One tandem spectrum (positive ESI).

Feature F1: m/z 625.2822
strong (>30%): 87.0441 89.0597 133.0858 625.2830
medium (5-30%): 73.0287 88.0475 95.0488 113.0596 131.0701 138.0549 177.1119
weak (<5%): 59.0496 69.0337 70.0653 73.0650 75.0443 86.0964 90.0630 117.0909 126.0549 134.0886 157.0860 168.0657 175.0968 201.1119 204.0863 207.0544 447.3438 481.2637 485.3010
Best ion formula, uncertain: C26H50KO14+. This ion alone may not settle the call. Eluted at 2.9 min.
Peaks:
  m/z 73.0287 C3H5O2+
  m/z 75.0443 C3H7O2+
  m/z 87.0441 C4H7O2+
  m/z 89.0597 C4H9O2+
  m/z 95.0488 C6H7O+
  m/z 113.0596 C6H9O2+
  m/z 117.0909 C6H13O2+
  m/z 131.0701 C6H11O3+
  m/z 157.0860 C8H13O3+
  m/z 177.1119 C8H17O4+
  m/z 625.2830 C26H50KO14+ (precursor)

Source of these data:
Organism: Homo sapiens
Mass spectrometer: Q Exactive
Study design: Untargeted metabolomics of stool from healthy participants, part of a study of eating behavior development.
Sample metadata: extract: ethanol-water (9:1); clinical group: healthy; method: C18 RP-UHPLC, Q Exactive, positive mode; material: stool
Data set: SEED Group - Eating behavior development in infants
